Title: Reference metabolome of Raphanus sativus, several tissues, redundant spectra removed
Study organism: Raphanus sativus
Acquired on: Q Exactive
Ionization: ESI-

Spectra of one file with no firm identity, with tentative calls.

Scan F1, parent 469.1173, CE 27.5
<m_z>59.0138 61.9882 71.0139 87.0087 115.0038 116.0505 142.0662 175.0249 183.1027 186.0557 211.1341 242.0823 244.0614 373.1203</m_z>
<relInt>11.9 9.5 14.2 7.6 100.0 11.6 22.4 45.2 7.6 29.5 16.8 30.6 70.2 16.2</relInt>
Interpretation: Small ions: 142.0662 C10H8N-, 116.0505 C8H6N-, 115.0038 C4H3O4-, 87.0087 C3H3O3-, 71.0139 C3H3O2-, 59.0138 C2H3O2-.

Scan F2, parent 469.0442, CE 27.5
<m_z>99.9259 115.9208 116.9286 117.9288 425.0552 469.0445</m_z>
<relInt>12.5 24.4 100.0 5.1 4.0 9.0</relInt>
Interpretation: Reads as inorganic or metal-containing ion.

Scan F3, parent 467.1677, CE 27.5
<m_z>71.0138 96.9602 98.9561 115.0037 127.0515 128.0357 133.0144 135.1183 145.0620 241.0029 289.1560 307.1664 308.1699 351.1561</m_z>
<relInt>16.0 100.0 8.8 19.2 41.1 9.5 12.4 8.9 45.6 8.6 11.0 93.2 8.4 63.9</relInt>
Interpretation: Candidate ion formulas, none certain: C22H31N2O5S2- (score 0.67, explains 97%). If right, neutral C22H32N2O5S2, [M-H]-. Under C22H31N2O5S2-: fragment formulas: 307.1664 C16H23N2O4-, 289.1560 C16H21N2O3-, 145.0620 C5H9N2O3-, 135.1183 C10H15-, 133.0144 C4H5O5-, 128.0357 C5H6NO3-, 127.0515 C5H7N2O2-, 115.0037 C4H3O4-, 96.9602 HO4S-, 71.0138 C3H3O2-.

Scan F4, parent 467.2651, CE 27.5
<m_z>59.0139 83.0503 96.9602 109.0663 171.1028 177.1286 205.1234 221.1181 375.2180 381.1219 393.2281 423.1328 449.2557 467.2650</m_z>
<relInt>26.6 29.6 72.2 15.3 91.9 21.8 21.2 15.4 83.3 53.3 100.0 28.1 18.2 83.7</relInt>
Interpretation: Composition C25H39O8-; not identified further.
Fragment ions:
59.0139 C2H3O2-
83.0503 C5H7O-
109.0663 C7H9O-
171.1028 C9H15O3-
177.1286 C12H17O-
205.1234 C13H17O2-
221.1181 C13H17O3-
375.2180 C22H31O5- loss of C3H8O3
449.2557 C25H37O7- loss of H2O
467.2650 C25H39O8- (precursor)

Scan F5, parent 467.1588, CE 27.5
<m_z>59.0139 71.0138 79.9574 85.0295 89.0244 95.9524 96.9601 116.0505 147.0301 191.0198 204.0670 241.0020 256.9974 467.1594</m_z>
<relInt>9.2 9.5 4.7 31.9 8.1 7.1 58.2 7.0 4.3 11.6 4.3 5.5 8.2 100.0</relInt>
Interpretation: Small ions: 147.0301 C5H7O5-, 116.0505 C8H6N-, 89.0244 C3H5O3-, 85.0295 C4H5O2-, 71.0138 C3H3O2-, 59.0139 C2H3O2-.

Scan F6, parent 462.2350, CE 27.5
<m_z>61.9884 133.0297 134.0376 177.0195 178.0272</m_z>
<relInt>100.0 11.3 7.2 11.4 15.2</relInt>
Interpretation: Candidate ion formulas, none certain: C21H36NO10- (score 0.83, explains 76%). Under C21H36NO10-: fragment formulas: 177.0195 C9H5O4-, 133.0297 C8H5O2-.

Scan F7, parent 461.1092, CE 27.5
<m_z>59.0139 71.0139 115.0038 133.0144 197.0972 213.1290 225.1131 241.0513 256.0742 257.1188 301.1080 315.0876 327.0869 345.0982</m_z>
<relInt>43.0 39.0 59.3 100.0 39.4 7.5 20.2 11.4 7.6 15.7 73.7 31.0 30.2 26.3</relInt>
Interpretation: Small ions: 115.0038 C4H3O4-, 71.0139 C3H3O2-, 59.0139 C2H3O2-.

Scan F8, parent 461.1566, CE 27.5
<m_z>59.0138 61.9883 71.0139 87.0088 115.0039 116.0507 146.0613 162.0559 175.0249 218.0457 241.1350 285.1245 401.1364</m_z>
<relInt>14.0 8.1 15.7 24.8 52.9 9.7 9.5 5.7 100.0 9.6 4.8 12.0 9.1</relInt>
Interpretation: Ion formula probably C22H25N2O9-.
Fragment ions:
59.0138 C2H3O2-
71.0139 C3H3O2-
87.0088 C3H3O3-
115.0039 C4H3O4-
116.0507 C8H6N-
146.0613 C9H8NO-
162.0559 C9H8NO2-
175.0249 C6H7O6-
218.0457 C11H8NO4-
241.1350 C15H17N2O-
285.1245 C16H17N2O3- loss of C6H8O6
401.1364 C20H21N2O7- loss of C2H4O2
